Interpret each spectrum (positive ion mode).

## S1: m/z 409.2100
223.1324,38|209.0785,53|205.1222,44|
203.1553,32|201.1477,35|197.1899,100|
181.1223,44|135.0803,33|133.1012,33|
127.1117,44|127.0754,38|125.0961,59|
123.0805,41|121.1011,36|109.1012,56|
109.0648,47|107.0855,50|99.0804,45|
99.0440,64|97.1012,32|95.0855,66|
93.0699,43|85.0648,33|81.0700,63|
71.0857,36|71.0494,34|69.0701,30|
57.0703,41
Small ions: 109.1012 C8H13+, 95.0855 C7H11+, 81.0700 C6H9+. RT 226 s.

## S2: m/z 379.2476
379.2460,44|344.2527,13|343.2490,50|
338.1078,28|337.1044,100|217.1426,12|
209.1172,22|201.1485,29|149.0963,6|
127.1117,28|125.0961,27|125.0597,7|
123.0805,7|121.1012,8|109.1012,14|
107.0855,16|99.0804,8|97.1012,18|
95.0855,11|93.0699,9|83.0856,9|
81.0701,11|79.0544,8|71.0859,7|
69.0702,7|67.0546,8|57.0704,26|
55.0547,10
C22H35O5+; most likely C22H34O5 as [M+H]+. No structure assigned. RT 226 s.

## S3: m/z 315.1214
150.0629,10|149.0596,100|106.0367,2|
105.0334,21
[M+H]+ of C18H18O5, probably Diethylene glycol dibenzoate, O=C(OCCOCCOC(=O)c1ccccc1)c1ccccc1. RT 226 s.
Ranked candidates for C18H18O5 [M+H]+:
Diethylene glycol dibenzoate, O=C(OCCOCCOC(=O)c1ccccc1)c1ccccc1 0.84
other 0.16

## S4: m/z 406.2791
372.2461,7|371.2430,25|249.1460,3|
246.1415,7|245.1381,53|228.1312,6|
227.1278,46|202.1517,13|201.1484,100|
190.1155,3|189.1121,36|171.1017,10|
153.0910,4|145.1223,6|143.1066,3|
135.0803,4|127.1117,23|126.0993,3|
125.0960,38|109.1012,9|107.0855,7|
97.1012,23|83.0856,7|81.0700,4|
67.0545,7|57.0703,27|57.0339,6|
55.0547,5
Tentative composition C20H40NO7+. RT 227 s.

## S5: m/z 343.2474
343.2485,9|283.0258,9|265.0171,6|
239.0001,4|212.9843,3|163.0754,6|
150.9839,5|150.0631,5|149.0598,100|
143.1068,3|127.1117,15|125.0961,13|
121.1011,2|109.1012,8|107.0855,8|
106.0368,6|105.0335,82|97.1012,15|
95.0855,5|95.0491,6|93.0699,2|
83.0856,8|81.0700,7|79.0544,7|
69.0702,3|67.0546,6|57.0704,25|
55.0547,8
C19H35O5+; most likely C19H34O5 as [M+H]+. No structure assigned. A better scan would help confirm this. RT 227 s.

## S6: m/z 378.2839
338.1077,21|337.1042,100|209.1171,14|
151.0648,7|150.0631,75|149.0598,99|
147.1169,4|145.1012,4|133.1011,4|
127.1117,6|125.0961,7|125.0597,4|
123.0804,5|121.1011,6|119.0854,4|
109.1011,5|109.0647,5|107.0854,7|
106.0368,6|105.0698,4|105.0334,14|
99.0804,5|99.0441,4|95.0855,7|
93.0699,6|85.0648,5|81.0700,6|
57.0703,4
Ion formula C19H40NO6+; adduct and structure open. A better scan would help confirm this. Much of the strong signal is not assigned to this ion. RT 227 s.

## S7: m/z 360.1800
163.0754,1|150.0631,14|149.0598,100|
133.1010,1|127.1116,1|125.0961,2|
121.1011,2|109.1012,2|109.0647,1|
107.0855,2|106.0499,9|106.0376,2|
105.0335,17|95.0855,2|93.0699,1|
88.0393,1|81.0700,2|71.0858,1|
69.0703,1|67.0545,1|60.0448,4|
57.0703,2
Tentative composition C20H26NO5+. RT 228 s.

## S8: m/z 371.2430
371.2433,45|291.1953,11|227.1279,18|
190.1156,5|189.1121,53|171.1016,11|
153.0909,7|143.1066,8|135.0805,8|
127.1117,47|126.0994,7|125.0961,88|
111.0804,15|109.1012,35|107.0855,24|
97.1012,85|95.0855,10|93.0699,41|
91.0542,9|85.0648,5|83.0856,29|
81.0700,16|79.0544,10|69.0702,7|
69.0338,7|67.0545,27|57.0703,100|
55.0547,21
Tentative composition C20H35O6+. RT 229 s.

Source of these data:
Organism or sample type: Homo sapiens
Acquired on: Q Exactive
Method: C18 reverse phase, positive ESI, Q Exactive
Material: oral cavity swab
Time: day 5
Extract: ethanol-water (9:1)
